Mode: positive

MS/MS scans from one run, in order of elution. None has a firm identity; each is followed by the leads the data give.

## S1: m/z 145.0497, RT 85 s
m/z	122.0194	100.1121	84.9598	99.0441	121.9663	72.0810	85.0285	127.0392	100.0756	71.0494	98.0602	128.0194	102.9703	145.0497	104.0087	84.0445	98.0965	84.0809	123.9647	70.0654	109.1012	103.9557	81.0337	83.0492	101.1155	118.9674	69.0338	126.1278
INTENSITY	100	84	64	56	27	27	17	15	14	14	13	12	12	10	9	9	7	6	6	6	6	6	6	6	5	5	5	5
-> Ion formula C6H9O4+; adduct and structure open. Some main peaks are unassigned, so the spectrum may be mixed.

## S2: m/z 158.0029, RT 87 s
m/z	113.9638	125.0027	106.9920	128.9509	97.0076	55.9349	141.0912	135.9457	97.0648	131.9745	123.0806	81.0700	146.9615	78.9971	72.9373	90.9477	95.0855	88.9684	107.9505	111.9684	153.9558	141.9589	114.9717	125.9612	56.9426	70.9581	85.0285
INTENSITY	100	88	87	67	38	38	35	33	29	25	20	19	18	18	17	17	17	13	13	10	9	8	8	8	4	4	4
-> Probably not a sample metabolite as such: iron adduct ion, FeC5H10O2+.

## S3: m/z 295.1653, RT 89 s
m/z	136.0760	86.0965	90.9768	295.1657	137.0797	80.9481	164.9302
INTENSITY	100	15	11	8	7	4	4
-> [M+H]+ of C15H22N2O4; probably H-Tyr-Ile-OH, CCC(C)C(NC(=O)C(N)Cc1ccc(O)cc1)C(=O)O or a near isomer. Class: Carboxylic acids and derivatives.

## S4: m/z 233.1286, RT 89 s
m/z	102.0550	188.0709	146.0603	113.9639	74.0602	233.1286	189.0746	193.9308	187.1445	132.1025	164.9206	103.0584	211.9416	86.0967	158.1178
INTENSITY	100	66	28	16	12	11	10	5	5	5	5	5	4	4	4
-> [M+H]+ of C13H16N2O2; best candidate, uncertain: 2-(dimethylamino)-3-(1H-indol-3-yl)propanoic acid, CN(C)C(Cc1c[nH]c2ccccc12)C(=O)O. Class: Indoles and derivatives.
Possible structures for C13H16N2O2 [M+H]+ (probability): 2-(dimethylamino)-3-(1H-indol-3-yl)propanoic acid, CN(C)C(Cc1c[nH]c2ccccc12)C(=O)O, p=70%; not listed, p=30%

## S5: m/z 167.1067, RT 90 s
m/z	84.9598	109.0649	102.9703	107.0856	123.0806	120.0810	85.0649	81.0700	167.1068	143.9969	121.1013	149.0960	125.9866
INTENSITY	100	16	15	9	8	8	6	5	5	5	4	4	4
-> C10H15O2+; most likely C10H14O2 as [M+H]+. No structure assigned. Some main peaks are unassigned, so the spectrum may be mixed.

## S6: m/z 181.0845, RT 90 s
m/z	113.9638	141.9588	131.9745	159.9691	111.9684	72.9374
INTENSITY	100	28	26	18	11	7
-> Reads as inorganic or metal-containing ion.

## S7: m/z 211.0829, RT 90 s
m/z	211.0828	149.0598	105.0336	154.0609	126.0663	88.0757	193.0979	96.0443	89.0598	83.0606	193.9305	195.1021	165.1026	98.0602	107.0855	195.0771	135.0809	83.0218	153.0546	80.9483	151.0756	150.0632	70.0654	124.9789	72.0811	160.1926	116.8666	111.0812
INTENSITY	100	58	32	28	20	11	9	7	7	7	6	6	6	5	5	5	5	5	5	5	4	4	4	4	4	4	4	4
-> C8H11N4O3+; most likely C8H10N4O3 as [M+H]+. No structure assigned. A better scan would help confirm this.
Possible structures for C8H10N4O3 [M+H]+ (probability): 1,3,7-trimethyluric acid, Cn1c(=O)c2c(nc(O)n2C)n(C)c1=O, p=38%; 1,7,9-trimethyl-3H-purine-2,6,8-trione, Cn1c(=O)[nH]c2c(c1=O)n(C)c(=O)n2C, p=11%; 1,3,9-trimethyluric acid, Cn1c(=O)c2[nH]c(=O)n(C)c2n(C)c1=O, p=9%; not listed, p=42%

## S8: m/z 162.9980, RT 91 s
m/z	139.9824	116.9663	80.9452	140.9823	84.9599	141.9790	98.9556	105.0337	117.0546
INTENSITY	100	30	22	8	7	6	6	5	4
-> Reads as inorganic or metal-containing ion.
